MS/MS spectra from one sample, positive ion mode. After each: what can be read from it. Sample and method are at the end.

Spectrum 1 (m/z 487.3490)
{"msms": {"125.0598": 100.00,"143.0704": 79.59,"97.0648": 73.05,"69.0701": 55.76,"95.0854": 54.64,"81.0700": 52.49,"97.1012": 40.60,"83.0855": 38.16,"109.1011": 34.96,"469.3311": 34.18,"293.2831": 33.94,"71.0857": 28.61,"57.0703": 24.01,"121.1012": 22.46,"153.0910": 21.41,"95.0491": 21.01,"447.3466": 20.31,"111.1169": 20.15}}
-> Fragments with one fitting formula: 121.1012 C9H13+, 111.1169 C8H15+, 109.1011 C8H13+, 97.1012 C7H13+, 95.0854 C7H11+, 83.0855 C6H11+, 81.0700 C6H9+, 71.0857 C5H11+, 69.0701 C5H9+, 57.0703 C4H9+. No confident formula. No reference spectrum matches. Elutes at 332 s.

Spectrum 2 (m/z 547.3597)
{"msms": {"547.3608": [100.00, "precursor"],"59.0496": [14.21, "C3H7O+"],"95.0855": [9.73, "C7H11+"],"81.0701": [6.56, "C6H9+"],"249.1093": [6.34, "C12H18NaO4+"],"109.1013": [6.07, "C8H13+"],"57.0703": [6.02, "C4H9+"],"71.0857": [5.01, "C5H11+"],"97.1011": [4.96, "C7H13+"],"117.0911": [4.74, "C6H13O2+"],"69.0702": [4.63, "C5H9+"],"121.1027": 4.40,"111.0815": [4.35, "C7H11O+"],"97.0657": [4.35, "C6H9O+"],"227.1309": 4.11,"83.0864": [4.06, "C6H11+"],"89.0605": 3.88,"93.0707": [3.82, "C7H9+"]}}
-> Likely formula C30H52O7 ([M+Na]+, ion C30H52NaO7+). (p = 0.74). Elutes at 332 s.

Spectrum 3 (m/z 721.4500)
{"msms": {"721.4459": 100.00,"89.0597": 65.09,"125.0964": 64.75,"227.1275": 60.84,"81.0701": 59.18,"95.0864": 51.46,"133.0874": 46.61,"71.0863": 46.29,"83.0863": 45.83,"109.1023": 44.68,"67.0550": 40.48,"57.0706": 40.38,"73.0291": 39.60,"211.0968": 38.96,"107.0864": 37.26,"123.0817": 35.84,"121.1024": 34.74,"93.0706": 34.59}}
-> Fragments with one fitting formula: 121.1024 C9H13+, 109.1023 C8H13+, 107.0864 C8H11+, 95.0864 C7H11+, 93.0706 C7H9+, 89.0597 C4H9O2+, 83.0863 C6H11+, 81.0701 C6H9+, 73.0291 C3H5O2+, 71.0863 C5H11+, 67.0550 C5H7+, 57.0706 C4H9+. Possible markers: 89.0597 (polyethylene glycol unit). No confident formula. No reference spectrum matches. Elutes at 333 s.

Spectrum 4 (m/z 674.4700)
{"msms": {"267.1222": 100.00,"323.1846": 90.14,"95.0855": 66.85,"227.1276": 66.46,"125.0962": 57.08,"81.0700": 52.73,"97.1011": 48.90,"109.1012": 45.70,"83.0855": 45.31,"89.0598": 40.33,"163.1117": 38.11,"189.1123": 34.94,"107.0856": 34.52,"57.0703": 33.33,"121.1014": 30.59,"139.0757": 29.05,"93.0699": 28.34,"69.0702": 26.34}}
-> Fragments with one fitting formula: 121.1014 C9H13+, 109.1012 C8H13+, 107.0856 C8H11+, 97.1011 C7H13+, 95.0855 C7H11+, 93.0699 C7H9+, 89.0598 C4H9O2+, 83.0855 C6H11+, 81.0700 C6H9+, 69.0702 C5H9+, 57.0703 C4H9+. Possible markers: 89.0598 (polyethylene glycol unit). Formula candidates: C36H69NO8P+ (score 0.14, explains 100%). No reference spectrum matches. Elutes at 333 s.

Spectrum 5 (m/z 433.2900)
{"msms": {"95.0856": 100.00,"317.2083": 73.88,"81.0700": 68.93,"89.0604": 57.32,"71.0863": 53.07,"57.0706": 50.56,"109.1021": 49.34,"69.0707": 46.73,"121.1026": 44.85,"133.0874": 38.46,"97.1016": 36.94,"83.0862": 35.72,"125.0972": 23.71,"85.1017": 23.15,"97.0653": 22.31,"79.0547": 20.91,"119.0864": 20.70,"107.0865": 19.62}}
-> Formula candidates: C21H41N2O7+ (score 0.54, explains 95%). Top candidate: [M+H]+ of C21H40N2O7. If C21H41N2O7+: fragment formulas: 317.2083 C15H29N2O5+, 119.0864 C9H11+, 109.1021 C8H13+, 107.0865 C8H11+, 97.1016 C7H13+, 97.0653 C6H9O+, 95.0856 C7H11+, 89.0604 C4H9O2+, 85.1017 C6H13+, 83.0862 C6H11+, 81.0700 C6H9+, 79.0547 C6H7+, 71.0863 C5H11+, 69.0707 C5H9+, 57.0706 C4H9+. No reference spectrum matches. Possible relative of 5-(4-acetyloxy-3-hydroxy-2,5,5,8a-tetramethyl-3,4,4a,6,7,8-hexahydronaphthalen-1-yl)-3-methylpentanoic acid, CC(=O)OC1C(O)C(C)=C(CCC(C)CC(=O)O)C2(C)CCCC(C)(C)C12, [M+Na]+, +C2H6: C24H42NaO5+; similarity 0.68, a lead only. Elutes at 333 s.

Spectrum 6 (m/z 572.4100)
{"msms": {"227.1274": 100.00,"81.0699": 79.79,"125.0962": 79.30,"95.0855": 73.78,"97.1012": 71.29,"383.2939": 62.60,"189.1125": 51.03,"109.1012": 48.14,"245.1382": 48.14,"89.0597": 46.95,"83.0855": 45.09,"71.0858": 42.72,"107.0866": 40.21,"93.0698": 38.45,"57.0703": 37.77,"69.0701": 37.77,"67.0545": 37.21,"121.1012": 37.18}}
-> Fragments with one fitting formula: 121.1012 C9H13+, 109.1012 C8H13+, 107.0866 C8H11+, 97.1012 C7H13+, 95.0855 C7H11+, 93.0698 C7H9+, 89.0597 C4H9O2+, 83.0855 C6H11+, 81.0699 C6H9+, 71.0858 C5H11+, 69.0701 C5H9+, 67.0545 C5H7+, 57.0703 C4H9+. Possible markers: 89.0597 (polyethylene glycol unit). No confident formula. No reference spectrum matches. Elutes at 334 s.

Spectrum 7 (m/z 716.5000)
{"msms": {"89.0597": 100.00,"133.0860": 53.71,"227.1275": [37.43, "C12H19O4+"],"125.0962": 28.00,"97.1012": [21.47, "C7H13+"],"95.0855": [20.64, "C7H11+"],"81.0700": [20.14, "C6H9+"],"83.0856": [19.01, "C6H11+"],"189.1126": [17.18, "C9H17O4+"],"177.1124": 17.08,"109.1010": [15.49, "C8H13+"],"213.1155": 15.15,"107.0856": [12.78, "C8H11+"],"57.0703": [11.18, "C4H9+"],"87.0440": [11.00, "C4H7O2+"],"67.0545": [10.88, "C5H7+"],"111.0805": [10.35, "C7H11O+"],"93.0697": [10.06, "C7H9+"]}}
-> Ion formula probably C38H70NO11+. This scan alone may not settle the call. (p = 0.71). Elutes at 334 s.

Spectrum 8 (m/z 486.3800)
{"msms": {"327.2886": [100.00, "C20H39O3+"],"97.1012": [87.26, "C7H13+"],"69.0701": [74.71, "C5H9+"],"125.0598": [69.68, "C7H9O2+"],"95.0854": [67.09, "C7H11+"],"81.0700": [66.80, "C6H9+"],"451.3419": [65.87, "C27H47O5+ (loss of H2O + NH3)"],"97.0647": [60.64, "C6H9O+"],"83.0856": [60.30, "C6H11+"],"57.0703": [45.34, "C4H9+"],"109.1012": [44.68, "C8H13+"],"143.0703": [44.46, "C7H11O3+"],"111.1168": [42.19, "C8H15+"],"71.0857": [39.33, "C5H11+"],"291.2678": [33.76, "C20H35O+"],"328.2921": 28.71,"121.1011": [24.68, "C9H13+"],"452.3466": 24.12}}
-> Ion formula probably C27H52NO6+. (p = 0.59). Elutes at 334 s.

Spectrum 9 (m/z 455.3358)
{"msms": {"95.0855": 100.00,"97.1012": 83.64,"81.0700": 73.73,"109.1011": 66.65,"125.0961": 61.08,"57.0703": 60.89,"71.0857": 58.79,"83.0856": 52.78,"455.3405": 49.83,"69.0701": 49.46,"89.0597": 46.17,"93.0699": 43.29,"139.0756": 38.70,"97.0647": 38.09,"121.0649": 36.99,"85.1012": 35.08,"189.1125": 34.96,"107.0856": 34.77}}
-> Formula candidates: C26H47O6+ (score 0.65, explains 100%). Top candidate: [M+H]+ of C26H46O6. If C26H47O6+: fragments: 189.1125 C9H17O4+, 139.0756 C8H11O2+, 121.0649 C8H9O+, 109.1011 C8H13+, 107.0856 C8H11+, 97.1012 C7H13+, 97.0647 C6H9O+, 95.0855 C7H11+, 93.0699 C7H9+, 85.1012 C6H13+, 83.0856 C6H11+, 81.0700 C6H9+, 71.0857 C5H11+, 69.0701 C5H9+, 57.0703 C4H9+. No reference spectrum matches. Elutes at 334 s.

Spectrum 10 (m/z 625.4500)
{"msms": {"95.0855": [100.00, "C7H11+"],"107.0854": [81.79, "C8H11+"],"81.0700": [81.64, "C6H9+"],"109.1012": [78.76, "C8H13+"],"99.0439": [78.27, "C5H7O2+"],"93.0698": [73.93, "C7H9+"],"293.1782": 69.68,"59.0496": [68.26, "C3H7O+"],"149.0961": [65.48, "C10H13O+"],"121.1012": [63.18, "C9H13+"],"183.1016": [63.18, "C10H15O3+"],"167.1070": [54.25, "C10H15O2+"],"125.0964": 53.42,"153.0907": [52.25, "C9H13O2+"],"73.0286": [52.00, "C3H5O2+"],"83.0856": [50.59, "C6H11+"],"111.0806": [49.27, "C7H11O+"],"151.1115": [47.75, "C10H15O+"]}}
-> Ion formula probably C32H65O11+. This ion alone may not settle the call. (p = 0.79). Elutes at 334 s.

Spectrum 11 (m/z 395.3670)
{"msms": {"395.3665": [100.00, "precursor"],"81.0699": [80.47, "C6H9+"],"145.1012": [72.36, "C11H13+"],"159.1167": [69.82, "C12H15+"],"133.1013": [51.86, "C10H13+"],"95.0854": [50.34, "C7H11+"],"147.1169": [45.56, "C11H15+"],"71.0857": [40.94, "C5H11+"],"69.0701": [35.28, "C5H9+"],"57.0703": [33.74, "C4H9+"],"109.1013": [31.54, "C8H13+"],"85.1012": [29.86, "C6H13+"],"107.0855": [29.17, "C8H11+"],"97.1012": [28.93, "C7H13+"],"83.0856": [26.93, "C6H11+"],"105.0699": [26.73, "C8H9+"],"173.1327": [25.71, "C13H17+"],"131.0857": [23.77, "C10H11+"]}}
-> Likely formula C29H50O2 ([M+H-2H2O]+, ion C29H47+). Likely class: Steroids and steroid derivatives. (p = 0.86). Elutes at 335 s.

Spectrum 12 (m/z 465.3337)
{"msms": {"465.3336": [100.00, "precursor"],"89.0597": 19.14,"133.0861": 14.62,"57.0703": [13.29, "C4H9+"],"71.0858": [12.96, "C5H11+"],"85.1013": [11.49, "C6H13+"],"239.1488": 9.60,"171.1382": [7.26, "C10H19O2+"],"81.0700": [6.86, "C6H9+"],"95.0856": [6.38, "C7H11+"],"73.0287": [5.28, "C3H5O2+"],"69.0703": [3.67, "C5H9+"],"107.0856": [3.66, "C8H11+"],"449.3922": 3.25,"83.0864": [3.10, "C6H11+"],"109.1025": 3.00,"93.0708": [2.91, "C7H9+"],"121.1028": 2.88}}
-> Likely formula C29H46O3 ([M+Na]+, ion C29H46NaO3+). This ion alone may not settle the call. (p = 0.72). Elutes at 335 s.

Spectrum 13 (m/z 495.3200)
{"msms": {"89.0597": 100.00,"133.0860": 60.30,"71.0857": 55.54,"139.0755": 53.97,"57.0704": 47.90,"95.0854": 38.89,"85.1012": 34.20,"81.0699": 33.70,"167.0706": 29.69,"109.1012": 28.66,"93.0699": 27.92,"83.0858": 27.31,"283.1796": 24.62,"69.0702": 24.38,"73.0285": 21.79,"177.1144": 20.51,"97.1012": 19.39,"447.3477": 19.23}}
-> Fragments with one fitting formula: 109.1012 C8H13+, 97.1012 C7H13+, 95.0854 C7H11+, 93.0699 C7H9+, 89.0597 C4H9O2+, 85.1012 C6H13+, 83.0858 C6H11+, 81.0699 C6H9+, 73.0285 C3H5O2+, 71.0857 C5H11+, 69.0702 C5H9+, 57.0704 C4H9+. Possible markers: 89.0597 (polyethylene glycol unit). No confident formula. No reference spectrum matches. Elutes at 335 s.

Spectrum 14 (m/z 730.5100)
{"msms": {"227.1278": [100.00, "C12H19O4+"],"125.0961": 67.63,"73.0286": [64.84, "C3H5O2+"],"189.1124": [58.11, "C9H17O4+"],"89.0597": 50.15,"97.1011": [46.14, "C7H13+"],"57.0703": [38.70, "C4H9+"],"81.0700": [28.03, "C6H9+"],"95.0855": [27.76, "C7H11+"],"109.1013": [26.39, "C8H13+"],"71.0858": [25.68, "C5H11+"],"133.0860": 22.30,"107.0856": [21.94, "C8H11+"],"83.0855": [21.39, "C6H11+"],"447.3495": [19.69, "C28H47O4+"],"85.1011": [18.16, "C6H13+"],"397.2205": [18.08, "C21H33O7+"],"93.0698": [16.39, "C7H9+"]}}
-> Ion formula probably C39H72NO11+. Elutes at 335 s.

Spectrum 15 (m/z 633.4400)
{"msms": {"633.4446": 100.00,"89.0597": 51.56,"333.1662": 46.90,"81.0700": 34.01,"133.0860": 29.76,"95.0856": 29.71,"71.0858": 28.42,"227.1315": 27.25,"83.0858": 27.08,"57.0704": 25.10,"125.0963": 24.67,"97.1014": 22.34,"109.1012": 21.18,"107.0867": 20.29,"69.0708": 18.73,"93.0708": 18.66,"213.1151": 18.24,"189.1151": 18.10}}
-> Fragments with one fitting formula: 109.1012 C8H13+, 107.0867 C8H11+, 97.1014 C7H13+, 95.0856 C7H11+, 93.0708 C7H9+, 89.0597 C4H9O2+, 83.0858 C6H11+, 81.0700 C6H9+, 71.0858 C5H11+, 69.0708 C5H9+, 57.0704 C4H9+. Possible markers: 89.0597 (polyethylene glycol unit). No confident formula. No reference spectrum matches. Elutes at 336 s.

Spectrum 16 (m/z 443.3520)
{"msms": {"443.3525": [100.00, "precursor"],"95.0855": [37.67, "C7H11+"],"81.0700": [35.38, "C6H9+"],"109.1012": [25.59, "C8H13+"],"83.0855": [25.44, "C6H11+"],"97.1012": [24.62, "C7H13+"],"71.0858": [23.63, "C5H11+"],"69.0702": [22.53, "C5H9+"],"239.1793": [21.74, "C18H23+"],"57.0704": [21.69, "C4H9+"],"85.1013": [19.60, "C6H13+"],"127.0754": [17.22, "C7H11O2+"],"425.3433": [15.61, "C29H45O2+ (loss of H2O)"],"257.1896": [14.12, "C18H25O+"],"107.0856": [13.56, "C8H11+"],"133.1012": [12.99, "C10H13+"],"135.1169": [12.78, "C10H15+"],"151.1481": [12.55, "C11H19+"]}}
-> Composition C29H47O3+; not identified further. This scan alone may not settle the call. (p = 0.97). Elutes at 336 s.

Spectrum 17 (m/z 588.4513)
{"msms": {"227.1277": [100.00, "C12H19O4+"],"89.0597": 66.26,"97.1011": [60.35, "C7H13+"],"95.0854": [59.08, "C7H11+"],"125.0962": 57.91,"81.0700": [57.86, "C6H9+"],"313.2727": [55.27, "C19H37O3+"],"57.0703": [55.03, "C4H9+"],"71.0858": [45.41, "C5H11+"],"83.0856": [45.29, "C6H11+"],"109.1013": [42.60, "C8H13+"],"133.0859": 35.06,"189.1120": [34.08, "C9H17O4+"],"67.0546": [34.03, "C5H7+"],"165.0910": [33.72, "C10H13O2+"],"245.1382": [31.30, "C12H21O5+"],"107.0854": [31.01, "C8H11+"],"121.1013": [30.03, "C9H13+"]}}
-> Ion formula probably C32H62NO8+. This spectrum alone may not be enough to confirm it. (p = 0.72). Elutes at 336 s.

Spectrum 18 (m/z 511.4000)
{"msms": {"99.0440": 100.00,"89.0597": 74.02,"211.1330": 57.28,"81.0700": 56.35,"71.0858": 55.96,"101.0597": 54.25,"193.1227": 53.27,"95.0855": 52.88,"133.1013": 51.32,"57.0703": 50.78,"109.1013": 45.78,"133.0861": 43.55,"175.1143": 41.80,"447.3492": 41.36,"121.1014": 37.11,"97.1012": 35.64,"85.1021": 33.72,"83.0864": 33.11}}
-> Formula candidates: C30H55O6+ (score 0.72, explains 95%). Top candidate: [M+H]+ of C30H54O6. If C30H55O6+: fragment formulas: 447.3492 C28H47O4+, 211.1330 C12H19O3+, 193.1227 C12H17O2+, 133.1013 C10H13+, 121.1014 C9H13+, 109.1013 C8H13+, 101.0597 C5H9O2+, 99.0440 C5H7O2+, 97.1012 C7H13+, 95.0855 C7H11+, 85.1021 C6H13+, 83.0864 C6H11+, 81.0700 C6H9+, 71.0858 C5H11+, 57.0703 C4H9+. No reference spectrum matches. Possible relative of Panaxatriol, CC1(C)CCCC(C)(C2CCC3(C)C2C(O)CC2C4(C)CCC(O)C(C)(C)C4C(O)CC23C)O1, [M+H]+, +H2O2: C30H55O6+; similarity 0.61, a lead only. Elutes at 336 s.

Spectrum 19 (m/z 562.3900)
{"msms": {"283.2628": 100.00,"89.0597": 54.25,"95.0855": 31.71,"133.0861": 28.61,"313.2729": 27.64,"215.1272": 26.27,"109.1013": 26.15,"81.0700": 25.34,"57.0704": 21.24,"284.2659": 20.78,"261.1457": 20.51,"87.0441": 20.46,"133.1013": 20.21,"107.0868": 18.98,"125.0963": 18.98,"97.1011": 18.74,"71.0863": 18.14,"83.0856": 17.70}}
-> Fragments with one fitting formula: 133.1013 C10H13+, 109.1013 C8H13+, 107.0868 C8H11+, 97.1011 C7H13+, 95.0855 C7H11+, 89.0597 C4H9O2+, 87.0441 C4H7O2+, 83.0856 C6H11+, 81.0700 C6H9+, 71.0863 C5H11+, 57.0704 C4H9+. Possible markers: 89.0597 (polyethylene glycol unit). No confident formula. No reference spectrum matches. Elutes at 337 s.

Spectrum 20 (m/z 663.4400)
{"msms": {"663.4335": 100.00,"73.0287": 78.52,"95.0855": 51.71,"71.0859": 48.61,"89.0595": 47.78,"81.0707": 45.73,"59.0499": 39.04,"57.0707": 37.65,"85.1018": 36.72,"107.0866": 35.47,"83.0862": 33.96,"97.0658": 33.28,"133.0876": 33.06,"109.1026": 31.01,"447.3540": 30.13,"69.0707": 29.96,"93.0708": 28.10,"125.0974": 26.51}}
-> Fragments with one fitting formula: 107.0866 C8H11+, 97.0658 C6H9O+, 95.0855 C7H11+, 93.0708 C7H9+, 89.0595 C4H9O2+, 85.1018 C6H13+, 83.0862 C6H11+, 81.0707 C6H9+, 73.0287 C3H5O2+, 71.0859 C5H11+, 69.0707 C5H9+, 59.0499 C3H7O+, 57.0707 C4H9+. Possible markers: 89.0595 (polyethylene glycol unit). No confident formula. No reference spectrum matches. Elutes at 337 s.

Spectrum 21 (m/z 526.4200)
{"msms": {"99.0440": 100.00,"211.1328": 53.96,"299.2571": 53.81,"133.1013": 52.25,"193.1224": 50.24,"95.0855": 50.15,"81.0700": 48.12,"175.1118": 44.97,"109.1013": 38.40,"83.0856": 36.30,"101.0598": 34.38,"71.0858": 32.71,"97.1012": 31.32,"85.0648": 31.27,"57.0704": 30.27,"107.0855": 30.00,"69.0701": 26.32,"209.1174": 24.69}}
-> Fragments with one fitting formula: 133.1013 C10H13+, 109.1013 C8H13+, 107.0855 C8H11+, 97.1012 C7H13+, 95.0855 C7H11+, 83.0856 C6H11+, 81.0700 C6H9+, 71.0858 C5H11+, 69.0701 C5H9+, 57.0704 C4H9+. Formula candidates: C29H56N3O5+ (score 0.16, explains 100%). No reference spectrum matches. Elutes at 338 s.

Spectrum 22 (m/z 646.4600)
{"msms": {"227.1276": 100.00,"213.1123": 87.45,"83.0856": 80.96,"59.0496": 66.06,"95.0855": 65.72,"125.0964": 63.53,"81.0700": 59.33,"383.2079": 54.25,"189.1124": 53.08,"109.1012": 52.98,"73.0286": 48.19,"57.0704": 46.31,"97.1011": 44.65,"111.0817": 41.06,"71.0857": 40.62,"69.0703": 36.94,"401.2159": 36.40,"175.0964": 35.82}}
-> Fragments with one fitting formula: 111.0817 C7H11O+, 109.1012 C8H13+, 97.1011 C7H13+, 95.0855 C7H11+, 83.0856 C6H11+, 81.0700 C6H9+, 73.0286 C3H5O2+, 71.0857 C5H11+, 69.0703 C5H9+, 59.0496 C3H7O+, 57.0704 C4H9+. No confident formula. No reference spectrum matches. Elutes at 338 s.

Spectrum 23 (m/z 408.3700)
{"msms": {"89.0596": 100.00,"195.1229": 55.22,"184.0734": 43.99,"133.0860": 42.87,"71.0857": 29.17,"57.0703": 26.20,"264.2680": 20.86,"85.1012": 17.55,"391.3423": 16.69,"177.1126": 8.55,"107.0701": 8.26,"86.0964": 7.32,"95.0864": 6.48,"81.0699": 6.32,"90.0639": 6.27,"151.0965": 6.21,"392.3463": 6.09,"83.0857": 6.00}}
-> Mass differences fit NH3 to 391.3423. Fragments with one fitting formula: 107.0701 C4H11O3+, 95.0864 C7H11+, 89.0596 C4H9O2+, 86.0964 C5H12N+, 85.1012 C6H13+, 83.0857 C6H11+, 81.0699 C6H9+, 71.0857 C5H11+, 57.0703 C4H9+. Possible markers: 89.0596 (polyethylene glycol unit). No confident formula. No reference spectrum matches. Elutes at 338 s.

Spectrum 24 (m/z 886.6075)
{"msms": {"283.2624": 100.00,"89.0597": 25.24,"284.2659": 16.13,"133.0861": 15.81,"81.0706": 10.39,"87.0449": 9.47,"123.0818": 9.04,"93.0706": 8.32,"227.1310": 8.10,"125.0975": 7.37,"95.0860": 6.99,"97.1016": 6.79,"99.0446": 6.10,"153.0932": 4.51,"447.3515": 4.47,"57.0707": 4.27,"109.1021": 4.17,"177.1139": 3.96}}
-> Fragments with one fitting formula: 97.1016 C7H13+, 95.0860 C7H11+, 93.0706 C7H9+, 89.0597 C4H9O2+, 87.0449 C4H7O2+, 81.0706 C6H9+. Possible markers: 89.0597 (polyethylene glycol unit). No confident formula. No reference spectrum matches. Elutes at 339 s.

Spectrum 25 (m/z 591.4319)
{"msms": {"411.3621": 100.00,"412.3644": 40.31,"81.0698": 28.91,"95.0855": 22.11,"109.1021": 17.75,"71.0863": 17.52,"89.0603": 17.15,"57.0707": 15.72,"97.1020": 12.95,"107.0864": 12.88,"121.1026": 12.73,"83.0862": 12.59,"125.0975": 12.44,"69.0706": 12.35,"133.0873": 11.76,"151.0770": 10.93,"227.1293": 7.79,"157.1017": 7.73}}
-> Fragments with one fitting formula: 157.1017 C12H13+, 109.1021 C8H13+, 107.0864 C8H11+, 97.1020 C7H13+, 95.0855 C7H11+, 89.0603 C4H9O2+, 83.0862 C6H11+, 81.0698 C6H9+, 71.0863 C5H11+, 69.0706 C5H9+, 57.0707 C4H9+. Possible markers: 89.0603 (polyethylene glycol unit). No confident formula. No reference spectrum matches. Elutes at 339 s.

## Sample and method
Source: Homo sapiens
Mass spectrometer: Q Exactive
Preparation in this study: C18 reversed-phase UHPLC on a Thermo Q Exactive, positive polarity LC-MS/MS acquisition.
Method: C18 RP-UHPLC, positive mode, Q Exactive
Material: feces
Data set: ONR HumanStudy
Keywords: Sleep
Accession: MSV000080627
